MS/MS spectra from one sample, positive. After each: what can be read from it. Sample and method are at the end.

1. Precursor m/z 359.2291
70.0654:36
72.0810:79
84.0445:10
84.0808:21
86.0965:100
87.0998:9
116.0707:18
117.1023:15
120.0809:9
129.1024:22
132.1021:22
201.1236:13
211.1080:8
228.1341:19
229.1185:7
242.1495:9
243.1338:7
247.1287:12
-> [M+H]+ of C16H30N4O5; a weak lead is Leu-Gln-Val, CC(C)CC(N)C(=O)NC(CCC(N)=O)C(=O)NC(C(=O)O)C(C)C or something close to it. A better scan would help confirm this. Confidence 0.51. Retention time: 136 s.
Annotated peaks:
70.0654: C4H8N+
72.0810: C4H10N+
84.0445: C4H6NO+
84.0808: C5H10N+
86.0965: C5H12N+
116.0707: C5H10NO2+
117.1023: C5H13N2O+
120.0809: C8H10N+
129.1024: C6H13N2O+
132.1021: C6H14NO2+
201.1236: C9H17N2O3+
211.1080: C10H15N2O3+
228.1341: C10H18N3O3+
229.1185: C10H17N2O4+
242.1495: C11H20N3O3+
243.1338: C11H19N2O4+
247.1287: C10H19N2O5+
Ranked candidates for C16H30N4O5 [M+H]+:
Leu-Gln-Val, CC(C)CC(N)C(=O)NC(CCC(N)=O)C(=O)NC(C(=O)O)C(C)C (0.07)
Val-Gln-Ile, CCC(C)C(NC(=O)C(CCC(N)=O)NC(=O)C(N)C(C)C)C(=O)O (0.05)
Val-Gln-Leu, CC(C)CC(NC(=O)C(CCC(N)=O)NC(=O)C(N)C(C)C)C(=O)O (0.04)
something else (0.84)

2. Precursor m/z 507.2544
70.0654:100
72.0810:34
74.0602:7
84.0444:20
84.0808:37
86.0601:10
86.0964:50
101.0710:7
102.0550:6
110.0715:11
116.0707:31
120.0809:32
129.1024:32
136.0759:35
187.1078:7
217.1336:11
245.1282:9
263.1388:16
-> Ranked ion formulas (unconfirmed): C22H39N2O11+ (score 0.65, explains 93%). If C22H39N2O11+: main product ions: 263.1388 C14H19N2O3+, 245.1282 C14H17N2O2+, 217.1336 C13H17N2O+, 187.1078 C8H15N2O3+, 136.0759 C8H10NO+, 129.1024 C6H13N2O+, 120.0809 C8H10N+, 116.0707 C5H10NO2+, 102.0550 C4H8NO2+, 101.0710 C4H9N2O+, 86.0964 C5H12N+, 86.0601 C4H8NO+, 84.0808 C5H10N+, 84.0444 C4H6NO+, 74.0602 C3H8NO+, 72.0810 C4H10N+, 70.0654 C4H8N+. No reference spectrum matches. Retention time: 136 s.

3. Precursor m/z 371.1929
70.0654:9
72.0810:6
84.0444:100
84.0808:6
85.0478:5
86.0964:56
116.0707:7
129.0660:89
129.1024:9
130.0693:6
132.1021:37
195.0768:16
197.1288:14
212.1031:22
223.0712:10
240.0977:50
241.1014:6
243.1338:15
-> Ion C16H27N4O6+, likely [M+H]+ of C16H26N4O6; structure open. Confidence 0.81. Retention time: 136 s.
Annotated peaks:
70.0654: C4H8N+
72.0810: C4H10N+
84.0444: C4H6NO+
84.0808: C5H10N+
86.0964: C5H12N+
116.0707: C5H10NO2+
129.0660: C5H9N2O2+
129.1024: C6H13N2O+
132.1021: C6H14NO2+
195.0768: C9H11N2O3+
197.1288: C10H17N2O2+
212.1031: C9H14N3O3+
223.0712: C10H11N2O4+
240.0977: C10H14N3O4+
243.1338: C11H19N2O4+
Ranked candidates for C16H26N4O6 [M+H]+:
CC(C)CC(NC(=O)C(CCC(N)=O)NC(=O)C1CCC(=O)N1)C(=O)O (in silico) (0.09)
CCC(C)C(NC(=O)C(CCC(N)=O)NC(=O)C1CCC(=O)N1)C(=O)O (in silico) (0.03)
something else (0.88)

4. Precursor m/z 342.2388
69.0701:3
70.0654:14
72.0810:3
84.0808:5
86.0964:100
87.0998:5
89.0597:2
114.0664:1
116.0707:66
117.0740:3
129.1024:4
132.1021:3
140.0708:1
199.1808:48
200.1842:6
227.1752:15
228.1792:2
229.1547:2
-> [M+H]+ of C17H31N3O4; a weak lead is Ile-Ile-Pro, CCC(C)C(N)C(=O)NC(C(=O)N1CCCC1C(=O)O)C(C)CC or something close to it. Likely class: Carboxylic acids and derivatives. Confidence 0.53. Retention time: 137 s.
Annotated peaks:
70.0654: C4H8N+
84.0808: C5H10N+
86.0964: C5H12N+
116.0707: C5H10NO2+
199.1808: C11H23N2O+
227.1752: C12H23N2O2+
Ranked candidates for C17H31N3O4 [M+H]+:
Ile-Ile-Pro, CCC(C)C(N)C(=O)NC(C(=O)N1CCCC1C(=O)O)C(C)CC (0.25)
Ile-Leu-Pro, CCC(C)C(N)C(=O)NC(CC(C)C)C(=O)N1CCCC1C(=O)O (0.08)
Leu-Ile-Pro, CCC(C)C(NC(=O)C(N)CC(C)C)C(=O)N1CCCC1C(=O)O (0.05)
Leu-Leu-Pro, CC(C)CC(N)C(=O)NC(CC(C)C)C(=O)N1CCCC1C(=O)O (0.05)
something else (0.57)

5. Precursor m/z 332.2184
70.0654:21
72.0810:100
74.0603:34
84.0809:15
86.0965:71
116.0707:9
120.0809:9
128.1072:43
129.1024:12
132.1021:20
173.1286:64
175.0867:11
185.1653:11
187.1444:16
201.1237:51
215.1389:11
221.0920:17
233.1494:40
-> Ion C15H30N3O5+, likely [M+H]+ of C15H29N3O5; structure open. Likely class: Polypeptides. Confidence 0.97. Retention time: 138 s.
Annotated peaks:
70.0654: C4H8N+
72.0810: C4H10N+
74.0603: C3H8NO+
84.0809: C5H10N+
86.0965: C5H12N+
116.0707: C5H10NO2+
120.0809: C8H10N+
128.1072: C7H14NO+
129.1024: C6H13N2O+
132.1021: C6H14NO2+
173.1286: C8H17N2O2+
175.0867: C10H11N2O+
185.1653: C10H21N2O+
187.1444: C9H19N2O2+
201.1237: C9H17N2O3+
215.1389: C10H19N2O3+
233.1494: C10H21N2O4+ (loss of C5H9NO)
Ranked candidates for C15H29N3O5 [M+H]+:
Leu-Thr-Val, CC(C)CC(N)C(=O)NC(C(=O)NC(C(=O)O)C(C)C)C(C)O (0.07)
Val-Thr-Leu, CC(C)CC(NC(=O)C(NC(=O)C(N)C(C)C)C(C)O)C(=O)O (0.07)
something else (0.86)

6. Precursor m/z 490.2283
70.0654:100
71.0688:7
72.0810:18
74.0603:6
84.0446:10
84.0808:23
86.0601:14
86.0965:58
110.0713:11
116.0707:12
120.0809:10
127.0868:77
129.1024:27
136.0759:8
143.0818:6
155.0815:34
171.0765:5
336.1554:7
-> Ion C23H32N5O7+, likely [M+H]+ of C23H31N5O7; structure open. Likely class: Polypeptides. A better scan would help confirm this. Confidence 0.87. Retention time: 138 s.
Annotated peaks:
70.0654: C4H8N+
72.0810: C4H10N+
74.0603: C3H8NO+
84.0446: C4H6NO+
84.0808: C5H10N+
86.0601: C4H8NO+
86.0965: C5H12N+
110.0713: C5H8N3+
116.0707: C5H10NO2+
120.0809: C8H10N+
127.0868: C6H11N2O+
129.1024: C6H13N2O+
136.0759: C8H10NO+
143.0818: C6H11N2O2+
155.0815: C7H11N2O2+
171.0765: C7H11N2O3+
336.1554: C16H22N3O5+
Ranked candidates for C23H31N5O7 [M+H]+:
NCC(=O)N1CCCC1C(=O)N1CC(O)CC1C(=O)NCC(=O)NC(Cc1ccccc1)C(=O)O (in silico) (0.17)
something else (0.83)

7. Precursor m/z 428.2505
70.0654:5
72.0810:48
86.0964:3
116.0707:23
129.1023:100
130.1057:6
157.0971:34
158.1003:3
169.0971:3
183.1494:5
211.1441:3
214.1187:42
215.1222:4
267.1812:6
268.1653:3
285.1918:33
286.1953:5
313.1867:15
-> [M+H]+ of C19H33N5O6; a weak lead is CC(C)C(NC(=O)CN)C(=O)NCC(=O)NC(C(=O)N1CCCC1C(=O)O)C(C)C or something close to it. Likely class: Polypeptides. Confidence 0.60. Retention time: 138 s.
Annotated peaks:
70.0654: C4H8N+
72.0810: C4H10N+
116.0707: C5H10NO2+
129.1023: C6H13N2O+
157.0971: C7H13N2O2+
183.1494: C10H19N2O+
214.1187: C9H16N3O3+
285.1918: C13H25N4O3+
313.1867: C14H25N4O4+
Ranked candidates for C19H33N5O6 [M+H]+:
CC(C)C(NC(=O)CN)C(=O)NCC(=O)NC(C(=O)N1CCCC1C(=O)O)C(C)C (0.60)
something else (0.40)

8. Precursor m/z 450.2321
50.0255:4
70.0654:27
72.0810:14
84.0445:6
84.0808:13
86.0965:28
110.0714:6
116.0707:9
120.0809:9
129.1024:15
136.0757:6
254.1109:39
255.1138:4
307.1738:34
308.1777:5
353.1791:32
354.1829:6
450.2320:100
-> Best ion formula, uncertain: C19H33N5NaO6+. Confidence 0.57. Retention time: 138 s.
Annotated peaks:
70.0654: C4H8N+
72.0810: C4H10N+
84.0445: C4H6NO+
84.0808: C5H10N+
86.0965: C5H12N+
110.0714: C5H8N3+
116.0707: C5H10NO2+
120.0809: C8H10N+
129.1024: C6H13N2O+
136.0757: C8H10NO+
254.1109: C9H17N3NaO4+
307.1738: C13H24N4NaO3+
353.1791: C14H26N4NaO5+ (loss of C5H7NO)
450.2320: C19H33N5NaO6+ precursor
Ranked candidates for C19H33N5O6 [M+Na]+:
CC(C)C(N)C(=O)N1CCCC1C(=O)NCC(=O)NC(C(=O)NCC(=O)O)C(C)C (0.14)
something else (0.86)

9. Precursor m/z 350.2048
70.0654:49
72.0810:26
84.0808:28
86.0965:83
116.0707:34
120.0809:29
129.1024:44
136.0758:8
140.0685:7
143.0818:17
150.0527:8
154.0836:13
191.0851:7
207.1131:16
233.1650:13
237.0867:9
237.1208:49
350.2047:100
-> Best ion formula, uncertain: C16H29N3NaO4+. The call may need more than this one scan. Confidence 0.61. Retention time: 139 s.
Annotated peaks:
70.0654: C4H8N+
72.0810: C4H10N+
84.0808: C5H10N+
86.0965: C5H12N+
116.0707: C5H10NO2+
120.0809: C8H10N+
129.1024: C6H13N2O+
136.0758: C8H10NO+
140.0685: C5H11NNaO2+
143.0818: C6H11N2O2+
150.0527: C6H9NNaO2+
154.0836: C6H13NNaO2+
191.0851: C15H11+
207.1131: C11H15N2O2+
233.1650: C14H21N2O+
237.1208: C10H18N2NaO3+
350.2047: C16H29N3NaO4+ precursor

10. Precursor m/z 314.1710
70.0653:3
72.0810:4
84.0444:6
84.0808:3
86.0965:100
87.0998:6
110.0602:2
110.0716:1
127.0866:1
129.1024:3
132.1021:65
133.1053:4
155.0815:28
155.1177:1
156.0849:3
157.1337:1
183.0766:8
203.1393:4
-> Ion C14H24N3O5+, likely [M+H]+ of C14H23N3O5; structure open. Confidence 0.86. Retention time: 139 s.
Annotated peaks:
84.0444: C4H6NO+
86.0965: C5H12N+
132.1021: C6H14NO2+
155.0815: C7H11N2O2+
183.0766: C8H11N2O3+
Ranked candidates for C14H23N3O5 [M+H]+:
CCC(C)C(NC(=O)C(C)NC(=O)C1CCC(=O)N1)C(=O)O (in silico) (0.08)
CC(C)CC(NC(=O)C(C)NC(=O)C1CCC(=O)N1)C(=O)O (in silico) (0.03)
something else (0.89)

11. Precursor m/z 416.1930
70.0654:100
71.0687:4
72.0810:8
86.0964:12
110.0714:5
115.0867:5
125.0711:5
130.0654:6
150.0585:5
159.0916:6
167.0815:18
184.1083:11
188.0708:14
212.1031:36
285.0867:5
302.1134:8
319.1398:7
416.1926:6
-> [M+H]+ of C20H25N5O5; a weak lead is NC(=O)CC(NC(=O)C1CCCN1)C(=O)NC(Cc1c[nH]c2ccccc12)C(=O)O or something close to it. Likely class: Carboxylic acids and derivatives. Confidence 0.66. Retention time: 140 s.
Annotated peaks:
70.0654: C4H8N+
72.0810: C4H10N+
86.0964: C5H12N+
110.0714: C5H8N3+
115.0867: C5H11N2O+
125.0711: C6H9N2O+
130.0654: C9H8N+
159.0916: C10H11N2+
167.0815: C8H11N2O2+
184.1083: C8H14N3O2+
188.0708: C11H10NO2+
212.1031: C9H14N3O3+
285.0867: C15H13N2O4+
302.1134: C15H16N3O4+
319.1398: C15H19N4O4+ (loss of C5H7NO)
416.1926: C20H26N5O5+ precursor
Ranked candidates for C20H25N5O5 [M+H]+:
NC(=O)CC(NC(=O)C1CCCN1)C(=O)NC(Cc1c[nH]c2ccccc12)C(=O)O (0.66)
something else (0.34)

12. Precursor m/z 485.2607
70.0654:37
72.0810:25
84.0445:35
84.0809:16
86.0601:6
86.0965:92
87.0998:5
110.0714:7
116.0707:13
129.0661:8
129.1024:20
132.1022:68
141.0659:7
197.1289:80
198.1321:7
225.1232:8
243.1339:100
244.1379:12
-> Best ion formula, uncertain: C22H37N4O8+. Confidence 0.90. Retention time: 140 s.
Annotated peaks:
70.0654: C4H8N+
72.0810: C4H10N+
84.0445: C4H6NO+
84.0809: C5H10N+
86.0601: C4H8NO+
86.0965: C5H12N+
110.0714: C5H8N3+
116.0707: C5H10NO2+
129.0661: C5H9N2O2+
129.1024: C6H13N2O+
132.1022: C6H14NO2+
141.0659: C6H9N2O2+
197.1289: C10H17N2O2+
225.1232: C11H17N2O3+
243.1339: C11H19N2O4+

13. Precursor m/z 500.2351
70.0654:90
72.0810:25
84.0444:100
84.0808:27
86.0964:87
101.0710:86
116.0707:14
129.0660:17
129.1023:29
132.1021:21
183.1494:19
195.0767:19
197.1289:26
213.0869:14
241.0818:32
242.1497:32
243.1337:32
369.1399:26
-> Ion C21H34N5O9+, likely [M+H]+ of C21H33N5O9; structure open. Confidence 0.74. Retention time: 141 s.
Annotated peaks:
70.0654: C4H8N+
72.0810: C4H10N+
84.0444: C4H6NO+
84.0808: C5H10N+
86.0964: C5H12N+
101.0710: C4H9N2O+
116.0707: C5H10NO2+
129.0660: C5H9N2O2+
129.1023: C6H13N2O+
132.1021: C6H14NO2+
183.1494: C10H19N2O+
195.0767: C9H11N2O3+
197.1289: C10H17N2O2+
213.0869: C9H13N2O4+
241.0818: C10H13N2O5+
242.1497: C11H20N3O3+
243.1337: C11H19N2O4+
369.1399: C15H21N4O7+

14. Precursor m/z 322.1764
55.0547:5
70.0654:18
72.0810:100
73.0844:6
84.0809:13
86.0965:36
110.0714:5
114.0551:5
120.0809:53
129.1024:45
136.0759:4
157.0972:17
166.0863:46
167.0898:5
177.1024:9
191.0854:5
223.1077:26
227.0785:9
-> [M+H]+ of C16H23N3O4; a weak lead is Val-Gly-Phe, CC(C)C(N)C(=O)NCC(=O)NC(Cc1ccccc1)C(=O)O or something close to it. Likely class: Polypeptides. Confidence 0.65. Retention time: 144 s.
Annotated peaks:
55.0547: C4H7+
70.0654: C4H8N+
72.0810: C4H10N+
84.0809: C5H10N+
86.0965: C5H12N+
110.0714: C5H8N3+
114.0551: C5H8NO2+
120.0809: C8H10N+
129.1024: C6H13N2O+
136.0759: C8H10NO+
157.0972: C7H13N2O2+
166.0863: C9H12NO2+
177.1024: C10H13N2O+
191.0854: C15H11+
223.1077: C11H15N2O3+ (loss of C5H9NO)
Ranked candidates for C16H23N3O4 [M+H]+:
Val-Gly-Phe, CC(C)C(N)C(=O)NCC(=O)NC(Cc1ccccc1)C(=O)O (0.65)
something else (0.35)

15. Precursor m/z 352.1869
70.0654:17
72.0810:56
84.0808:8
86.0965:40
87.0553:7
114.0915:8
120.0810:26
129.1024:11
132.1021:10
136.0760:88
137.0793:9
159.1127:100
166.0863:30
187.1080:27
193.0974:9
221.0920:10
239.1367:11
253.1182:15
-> [M+H]+ of C17H25N3O5; a weak lead is Val-Ser-Phe, CC(C)C(N)C(=O)NC(CO)C(=O)NC(Cc1ccccc1)C(=O)O or something close to it. Likely class: Polypeptides. Confidence 0.70. Retention time: 145 s.
Annotated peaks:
70.0654: C4H8N+
72.0810: C4H10N+
84.0808: C5H10N+
86.0965: C5H12N+
87.0553: C3H7N2O+
114.0915: C6H12NO+
120.0810: C8H10N+
129.1024: C6H13N2O+
132.1021: C6H14NO2+
136.0760: C8H10NO+
159.1127: C7H15N2O2+
166.0863: C9H12NO2+
187.1080: C8H15N2O3+
193.0974: C10H13N2O2+
221.0920: C11H13N2O3+
253.1182: C12H17N2O4+ (loss of C5H9NO)
Ranked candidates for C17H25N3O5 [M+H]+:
Val-Ser-Phe, CC(C)C(N)C(=O)NC(CO)C(=O)NC(Cc1ccccc1)C(=O)O (0.70)
Ser-Val-Phe, CC(C)C(NC(=O)C(N)CO)C(=O)NC(Cc1ccccc1)C(=O)O (0.04)
something else (0.26)

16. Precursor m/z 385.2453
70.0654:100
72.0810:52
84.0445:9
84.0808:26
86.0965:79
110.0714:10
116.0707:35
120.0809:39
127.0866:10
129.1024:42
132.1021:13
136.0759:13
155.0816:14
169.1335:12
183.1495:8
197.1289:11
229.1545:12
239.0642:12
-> Ion C18H33N4O5+, likely [M+H]+ of C18H32N4O5; structure open. Confidence 0.83. Retention time: 146 s.
Annotated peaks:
70.0654: C4H8N+
72.0810: C4H10N+
84.0445: C4H6NO+
84.0808: C5H10N+
86.0965: C5H12N+
110.0714: C5H8N3+
116.0707: C5H10NO2+
120.0809: C8H10N+
127.0866: C6H11N2O+
129.1024: C6H13N2O+
132.1021: C6H14NO2+
136.0759: C8H10NO+
155.0816: C7H11N2O2+
169.1335: C9H17N2O+
183.1495: C10H19N2O+
197.1289: C10H17N2O2+
229.1545: C11H21N2O3+

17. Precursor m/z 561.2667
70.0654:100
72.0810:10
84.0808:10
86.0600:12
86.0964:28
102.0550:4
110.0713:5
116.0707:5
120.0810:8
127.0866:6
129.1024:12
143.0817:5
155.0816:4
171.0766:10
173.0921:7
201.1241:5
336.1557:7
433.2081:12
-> Ion C26H37N6O8+, likely [M+H]+ of C26H36N6O8; structure open. Likely class: Polypeptides. Confidence 0.77. Retention time: 146 s.
Annotated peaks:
70.0654: C4H8N+
72.0810: C4H10N+
84.0808: C5H10N+
86.0600: C4H8NO+
86.0964: C5H12N+
110.0713: C5H8N3+
116.0707: C5H10NO2+
120.0810: C8H10N+
127.0866: C6H11N2O+
129.1024: C6H13N2O+
143.0817: C6H11N2O2+
171.0766: C7H11N2O3+
173.0921: C7H13N2O3+
201.1241: C9H17N2O3+
336.1557: C16H22N3O5+
433.2081: C21H29N4O6+

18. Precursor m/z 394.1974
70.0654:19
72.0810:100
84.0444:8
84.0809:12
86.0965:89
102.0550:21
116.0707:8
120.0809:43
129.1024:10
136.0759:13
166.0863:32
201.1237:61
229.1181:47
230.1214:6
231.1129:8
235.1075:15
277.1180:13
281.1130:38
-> Ion C19H28N3O6+, likely [M+H]+ of C19H27N3O6; structure open. Confidence 0.97. Retention time: 148 s.
Annotated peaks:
70.0654: C4H8N+
72.0810: C4H10N+
84.0444: C4H6NO+
84.0809: C5H10N+
86.0965: C5H12N+
102.0550: C4H8NO2+
116.0707: C5H10NO2+
120.0809: C8H10N+
129.1024: C6H13N2O+
136.0759: C8H10NO+
166.0863: C9H12NO2+
201.1237: C9H17N2O3+
229.1181: C10H17N2O4+
231.1129: C13H15N2O2+
235.1075: C12H15N2O3+
277.1180: C14H17N2O4+
281.1130: C13H17N2O5+
Ranked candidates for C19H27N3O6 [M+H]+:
Ile-Asp-Phe, CCC(C)C(N)C(=O)NC(CC(=O)O)C(=O)NC(Cc1ccccc1)C(=O)O (0.16)
something else (0.84)

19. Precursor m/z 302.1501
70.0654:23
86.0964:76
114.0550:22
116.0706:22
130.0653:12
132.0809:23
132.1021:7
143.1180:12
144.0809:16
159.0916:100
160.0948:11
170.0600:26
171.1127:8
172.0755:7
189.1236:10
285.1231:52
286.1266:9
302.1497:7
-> [M+H]+ of C16H19N3O3; probably trp-pro, NC(Cc1c[nH]c2ccccc12)C(=O)N1CCCC1C(=O)O or a near isomer. Likely class: Carboxylic acids and derivatives. Confidence 0.78. Retention time: 149 s.
Annotated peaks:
70.0654: C4H8N+
86.0964: C5H12N+
114.0550: C5H8NO2+
116.0706: C5H10NO2+
130.0653: C9H8N+
132.0809: C9H10N+
132.1021: C6H14NO2+
143.1180: C7H15N2O+
144.0809: C10H10N+
159.0916: C10H11N2+
170.0600: C11H8NO+
171.1127: C8H15N2O2+
172.0755: C11H10NO+
285.1231: C16H17N2O3+ (loss of NH3)
302.1497: C16H20N3O3+ precursor
Ranked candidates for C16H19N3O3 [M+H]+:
trp-pro, NC(Cc1c[nH]c2ccccc12)C(=O)N1CCCC1C(=O)O (0.78)
something else (0.22)

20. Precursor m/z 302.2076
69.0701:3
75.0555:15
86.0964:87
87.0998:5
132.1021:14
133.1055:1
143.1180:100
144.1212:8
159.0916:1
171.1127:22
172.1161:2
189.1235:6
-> [M+H]+ of C14H27N3O4; a weak lead is Gly-Leu-Ile, CCC(C)C(NC(=O)C(CC(C)C)NC(=O)CN)C(=O)O or something close to it. Confidence 0.50. Retention time: 151 s.
Annotated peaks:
75.0555: C2H7N2O+
86.0964: C5H12N+
132.1021: C6H14NO2+
143.1180: C7H15N2O+
171.1127: C8H15N2O2+
189.1235: C8H17N2O3+
Ranked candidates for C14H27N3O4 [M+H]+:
Gly-Ile-Ile, CCC(C)C(NC(=O)C(NC(=O)CN)C(C)CC)C(=O)O (0.17)
Gly-Leu-Ile, CCC(C)C(NC(=O)C(CC(C)C)NC(=O)CN)C(=O)O (0.05)
Gly-Ile-Leu, CCC(C)C(NC(=O)CN)C(=O)NC(CC(C)C)C(=O)O (0.04)
something else (0.74)

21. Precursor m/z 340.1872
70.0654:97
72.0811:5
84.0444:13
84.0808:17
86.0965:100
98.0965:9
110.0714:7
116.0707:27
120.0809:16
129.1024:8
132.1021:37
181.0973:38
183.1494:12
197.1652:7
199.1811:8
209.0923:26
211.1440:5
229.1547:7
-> Ion C16H26N3O5+, likely [M+H]+ of C16H25N3O5; structure open. Confidence 0.76. Retention time: 152 s.
Annotated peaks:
70.0654: C4H8N+
72.0811: C4H10N+
84.0444: C4H6NO+
84.0808: C5H10N+
86.0965: C5H12N+
98.0965: C6H12N+
110.0714: C5H8N3+
116.0707: C5H10NO2+
120.0809: C8H10N+
129.1024: C6H13N2O+
132.1021: C6H14NO2+
181.0973: C9H13N2O2+
183.1494: C10H19N2O+
197.1652: C11H21N2O+
199.1811: C11H23N2O+
209.0923: C10H13N2O3+
211.1440: C11H19N2O2+
229.1547: C11H21N2O3+
Ranked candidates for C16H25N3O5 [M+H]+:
CCC(C)C(NC(=O)C1CCC(=O)N1)C(=O)N1CCCC1C(=O)O (0.06)
CC(C)CC(NC(=O)C1CCCN1C(=O)C1CCC(=O)N1)C(=O)O (in silico) (0.03)
CCC(C)C(NC(=O)C1CCCN1C(=O)C1CCC(=O)N1)C(=O)O (in silico) (0.03)
something else (0.88)

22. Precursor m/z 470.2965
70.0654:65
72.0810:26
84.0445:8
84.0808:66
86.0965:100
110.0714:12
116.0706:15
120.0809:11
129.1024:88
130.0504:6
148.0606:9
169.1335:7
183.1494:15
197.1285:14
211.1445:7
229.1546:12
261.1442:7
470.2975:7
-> Fragments with one fitting formula: 169.1335 C9H17N2O+, 148.0606 C5H10NO4+, 130.0504 C5H8NO3+, 129.1024 C6H13N2O+, 120.0809 C8H10N+, 116.0706 C5H10NO2+, 110.0714 C5H8N3+, 86.0965 C5H12N+, 84.0808 C5H10N+, 84.0445 C4H6NO+, 72.0810 C4H10N+, 70.0654 C4H8N+. No formula scored well. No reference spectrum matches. Retention time: 153 s.

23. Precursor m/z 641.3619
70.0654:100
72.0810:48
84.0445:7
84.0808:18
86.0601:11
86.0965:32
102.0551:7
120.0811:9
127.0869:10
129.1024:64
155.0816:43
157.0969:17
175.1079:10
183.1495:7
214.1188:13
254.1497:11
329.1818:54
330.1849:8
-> Fragments with one fitting formula: 155.0816 C7H11N2O2+, 129.1024 C6H13N2O+, 127.0869 C6H11N2O+, 120.0811 C8H10N+, 102.0551 C4H8NO2+, 86.0965 C5H12N+, 86.0601 C4H8NO+, 84.0808 C5H10N+, 84.0445 C4H6NO+, 72.0810 C4H10N+, 70.0654 C4H8N+. No formula scored well. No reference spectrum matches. Retention time: 153 s.

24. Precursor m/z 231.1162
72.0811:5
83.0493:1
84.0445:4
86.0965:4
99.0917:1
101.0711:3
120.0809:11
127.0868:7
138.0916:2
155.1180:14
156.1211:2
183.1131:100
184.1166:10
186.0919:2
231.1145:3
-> [M+H]+ of C10H18N2O2S; probably 3-(2-methylsulfanylethyl)-6-propan-2-ylpiperazine-2,5-dione, CSCCC1NC(=O)C(C(C)C)NC1=O or a near isomer. Likely class: Carboximidic acids and derivatives. Confidence 0.72. Retention time: 153 s.
Annotated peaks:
72.0811: C4H10N+
84.0445: C4H6NO+
86.0965: C5H12N+
120.0809: C8H10N+
127.0868: C6H11N2O+
155.1180: C8H15N2O+ (loss of C2H4OS)
183.1131: C9H15N2O2+ (loss of CH4S)
231.1145: C10H19N2O2S+ precursor
Ranked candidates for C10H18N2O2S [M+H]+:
3-(2-methylsulfanylethyl)-6-propan-2-ylpiperazine-2,5-dione, CSCCC1NC(=O)C(C(C)C)NC1=O (0.72)
something else (0.28)

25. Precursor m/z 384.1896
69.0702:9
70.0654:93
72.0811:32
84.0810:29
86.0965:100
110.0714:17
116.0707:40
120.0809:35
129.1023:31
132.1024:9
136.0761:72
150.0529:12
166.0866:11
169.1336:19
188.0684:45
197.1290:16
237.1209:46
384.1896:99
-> Ion C16H31KN3O5+, likely [M+K]+ of C16H31N3O5; structure open. Another ion of the same compound would help confirm this. Confidence 0.77. Retention time: 153 s.
Annotated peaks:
69.0702: C5H9+
70.0654: C4H8N+
72.0811: C4H10N+
84.0810: C5H10N+
86.0965: C5H12N+
110.0714: C5H8N3+
116.0707: C5H10NO2+
120.0809: C8H10N+
129.1023: C6H13N2O+
132.1024: C6H14NO2+
136.0761: C8H10NO+
166.0866: C9H12NO2+
169.1336: C9H17N2O+
188.0684: C6H15KNO3+
197.1290: C10H17N2O2+
384.1896: C16H31KN3O5+ precursor

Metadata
Organism or sample type: Prevotella disiens
Acquired on: Q Exactive
Preparation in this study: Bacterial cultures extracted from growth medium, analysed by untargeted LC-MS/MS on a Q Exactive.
Sample metadata: material: bacterial culture; time: 72 h; strain: G000613345 | Prevotella disiens A022; treatment: no bile acids (control)
Project: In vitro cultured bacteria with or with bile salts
